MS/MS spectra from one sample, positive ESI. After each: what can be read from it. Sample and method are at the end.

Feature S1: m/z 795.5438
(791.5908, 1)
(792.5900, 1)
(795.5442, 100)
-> Best ion formula, uncertain: C39H80NaO14+. Another ion of the same compound would help confirm this. tR 4.8 min.

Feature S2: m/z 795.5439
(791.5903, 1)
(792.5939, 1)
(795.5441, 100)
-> Best ion formula, uncertain: C39H80NaO14+. Another ion of the same compound would help confirm this. tR 4.8 min.

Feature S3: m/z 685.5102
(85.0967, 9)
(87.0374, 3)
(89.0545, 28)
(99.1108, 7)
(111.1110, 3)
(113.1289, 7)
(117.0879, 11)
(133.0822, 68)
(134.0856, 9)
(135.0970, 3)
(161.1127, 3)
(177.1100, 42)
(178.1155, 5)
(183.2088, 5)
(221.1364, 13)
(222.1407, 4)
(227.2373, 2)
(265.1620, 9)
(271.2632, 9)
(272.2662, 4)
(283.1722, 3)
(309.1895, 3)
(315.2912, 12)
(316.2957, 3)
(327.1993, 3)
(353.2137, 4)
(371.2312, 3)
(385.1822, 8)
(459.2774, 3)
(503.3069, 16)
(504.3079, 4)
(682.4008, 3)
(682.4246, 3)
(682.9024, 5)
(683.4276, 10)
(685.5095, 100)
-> Best ion formula, uncertain: C35H73O12+. A better scan would help confirm this. tR 4.8 min.

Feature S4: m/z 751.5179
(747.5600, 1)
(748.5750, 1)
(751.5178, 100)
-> The ion is C37H76NaO13+. Another ion of the same compound would help confirm this. tR 4.8 min.

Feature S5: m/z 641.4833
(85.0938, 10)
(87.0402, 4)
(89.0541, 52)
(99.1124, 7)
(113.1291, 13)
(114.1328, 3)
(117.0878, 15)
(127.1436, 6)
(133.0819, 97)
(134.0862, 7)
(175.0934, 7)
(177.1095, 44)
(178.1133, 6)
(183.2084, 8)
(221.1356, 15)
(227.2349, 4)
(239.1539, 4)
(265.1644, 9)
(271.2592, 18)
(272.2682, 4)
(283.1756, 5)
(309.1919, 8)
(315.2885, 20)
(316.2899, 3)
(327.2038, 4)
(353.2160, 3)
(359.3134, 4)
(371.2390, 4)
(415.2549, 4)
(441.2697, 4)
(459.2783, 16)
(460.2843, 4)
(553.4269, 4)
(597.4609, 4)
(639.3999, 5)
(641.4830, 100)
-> C33H69O11+; most likely C33H68O11 as [M+H]+. No structure assigned. tR 4.9 min.

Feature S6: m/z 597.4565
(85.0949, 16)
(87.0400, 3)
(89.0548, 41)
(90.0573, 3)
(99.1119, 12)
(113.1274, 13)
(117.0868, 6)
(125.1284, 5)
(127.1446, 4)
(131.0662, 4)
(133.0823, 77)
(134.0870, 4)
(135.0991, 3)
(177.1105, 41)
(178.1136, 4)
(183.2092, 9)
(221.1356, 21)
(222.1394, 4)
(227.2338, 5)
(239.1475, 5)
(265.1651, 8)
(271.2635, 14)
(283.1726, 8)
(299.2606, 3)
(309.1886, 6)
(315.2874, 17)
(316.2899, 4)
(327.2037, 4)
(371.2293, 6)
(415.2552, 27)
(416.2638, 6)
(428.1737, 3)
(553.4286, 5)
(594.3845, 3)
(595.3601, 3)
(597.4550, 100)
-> C31H65O10+; most likely C31H64O10 as [M+H]+. No structure assigned. tR 4.9 min.

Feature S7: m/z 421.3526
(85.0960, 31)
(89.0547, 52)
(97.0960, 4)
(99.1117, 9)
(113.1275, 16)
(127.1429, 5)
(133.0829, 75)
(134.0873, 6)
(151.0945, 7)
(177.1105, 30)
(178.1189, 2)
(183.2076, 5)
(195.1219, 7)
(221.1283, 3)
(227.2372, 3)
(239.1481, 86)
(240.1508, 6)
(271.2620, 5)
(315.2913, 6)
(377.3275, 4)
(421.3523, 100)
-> The ion is C23H49O6+. A better scan would help confirm this. tR 4.9 min.

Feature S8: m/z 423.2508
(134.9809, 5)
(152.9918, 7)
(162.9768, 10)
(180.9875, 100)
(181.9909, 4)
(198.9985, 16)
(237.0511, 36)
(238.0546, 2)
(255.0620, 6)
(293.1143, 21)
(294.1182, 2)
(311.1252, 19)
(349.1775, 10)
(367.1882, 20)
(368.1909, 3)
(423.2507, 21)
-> [M+H]+ of C20H39O7P, probably dibutyl 2-dibutoxyphosphorylbutanedioate, CCCCOC(=O)CC(C(=O)OCCCC)P(=O)(OCCCC)OCCCC. tR 4.9 min.
Candidates for C20H39O7P [M+H]+, with the chance of each: dibutyl 2-dibutoxyphosphorylbutanedioate, CCCCOC(=O)CC(C(=O)OCCCC)P(=O)(OCCCC)OCCCC 0.76; not listed 0.24
Peak assignments: 162.9768 C4H4O5P+; 180.9875 C4H6O6P+; 198.9985 C4H8O7P+; 237.0511 C8H14O6P+ (C12H26O lost); 255.0620 C8H16O7P+ (C12H24 lost); 293.1143 C12H22O6P+ (C8H18O lost); 311.1252 C12H24O7P+ (C8H16 lost); 349.1775 C16H30O6P+ (C4H10O lost); 367.1882 C16H32O7P+ (C4H8 lost); 423.2507 C20H40O7P+ (precursor)

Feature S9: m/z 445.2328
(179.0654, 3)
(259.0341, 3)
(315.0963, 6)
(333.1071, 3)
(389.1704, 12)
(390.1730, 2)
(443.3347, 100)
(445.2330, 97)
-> Best ion formula, uncertain: C20H39NaO7P+. tR 4.9 min.

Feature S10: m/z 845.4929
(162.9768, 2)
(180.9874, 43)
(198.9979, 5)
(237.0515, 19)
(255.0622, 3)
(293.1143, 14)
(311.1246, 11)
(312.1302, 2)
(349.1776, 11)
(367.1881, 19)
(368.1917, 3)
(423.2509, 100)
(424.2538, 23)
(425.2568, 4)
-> Best ion formula, uncertain: C40H79O14P2+. tR 4.9 min.
Peak assignments: 180.9874 C4H6O6P+; 198.9979 C4H8O7P+

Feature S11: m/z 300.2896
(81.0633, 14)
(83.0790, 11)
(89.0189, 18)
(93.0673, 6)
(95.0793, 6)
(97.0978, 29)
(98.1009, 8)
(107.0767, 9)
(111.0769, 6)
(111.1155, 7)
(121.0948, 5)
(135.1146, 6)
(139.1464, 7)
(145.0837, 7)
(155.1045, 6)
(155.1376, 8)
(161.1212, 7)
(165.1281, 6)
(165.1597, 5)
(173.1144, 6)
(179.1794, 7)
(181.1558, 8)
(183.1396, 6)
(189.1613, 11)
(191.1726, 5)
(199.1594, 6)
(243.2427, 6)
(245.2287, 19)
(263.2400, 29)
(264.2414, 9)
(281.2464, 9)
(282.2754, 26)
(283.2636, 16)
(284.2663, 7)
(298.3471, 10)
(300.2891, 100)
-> Best ion formula, uncertain: C18H38NO2+. tR 5.0 min.

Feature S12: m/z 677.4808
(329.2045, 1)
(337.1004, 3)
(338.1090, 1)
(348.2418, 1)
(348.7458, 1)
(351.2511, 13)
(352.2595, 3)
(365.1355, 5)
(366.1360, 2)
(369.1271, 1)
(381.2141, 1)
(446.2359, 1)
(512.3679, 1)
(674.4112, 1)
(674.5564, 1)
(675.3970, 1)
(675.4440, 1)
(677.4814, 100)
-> Best ion formula, uncertain: C34H70NaO11+. Another ion of the same compound would help confirm this. tR 5.0 min.

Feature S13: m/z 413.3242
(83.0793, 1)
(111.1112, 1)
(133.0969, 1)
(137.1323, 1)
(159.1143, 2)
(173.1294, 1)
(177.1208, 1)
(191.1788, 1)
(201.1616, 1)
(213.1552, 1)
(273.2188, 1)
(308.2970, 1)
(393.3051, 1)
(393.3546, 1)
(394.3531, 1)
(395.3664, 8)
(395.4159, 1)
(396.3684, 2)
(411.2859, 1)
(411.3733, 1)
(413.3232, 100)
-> The ion is C22H46NaO5+. Another ion of the same compound would help confirm this. tR 5.0 min.

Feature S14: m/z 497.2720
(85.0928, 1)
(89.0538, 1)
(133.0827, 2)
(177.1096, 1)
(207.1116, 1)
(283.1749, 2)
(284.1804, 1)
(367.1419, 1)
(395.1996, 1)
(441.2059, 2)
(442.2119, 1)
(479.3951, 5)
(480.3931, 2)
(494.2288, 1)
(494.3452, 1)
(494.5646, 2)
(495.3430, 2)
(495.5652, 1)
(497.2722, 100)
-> The ion is C24H42NaO9+. Another ion of the same compound would help confirm this. tR 5.0 min.

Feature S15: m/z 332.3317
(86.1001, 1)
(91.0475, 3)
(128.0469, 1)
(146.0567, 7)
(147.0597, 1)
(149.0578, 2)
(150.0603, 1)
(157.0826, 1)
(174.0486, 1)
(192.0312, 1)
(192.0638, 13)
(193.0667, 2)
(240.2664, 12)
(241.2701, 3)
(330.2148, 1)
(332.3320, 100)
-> Best ion formula, uncertain: C23H42N+. tR 5.1 min.

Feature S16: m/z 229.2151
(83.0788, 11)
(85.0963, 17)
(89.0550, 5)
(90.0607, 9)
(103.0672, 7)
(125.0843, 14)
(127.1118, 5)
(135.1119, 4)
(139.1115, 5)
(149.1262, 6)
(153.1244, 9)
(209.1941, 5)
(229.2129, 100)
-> Best ion formula, uncertain: C14H29O2+. A better scan would help confirm this. tR 5.1 min.

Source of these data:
Species: Homo sapiens
Acquired on: maXis
Clinical group: healthy
Material: skin
Project: DrugMetabolism
Keywords: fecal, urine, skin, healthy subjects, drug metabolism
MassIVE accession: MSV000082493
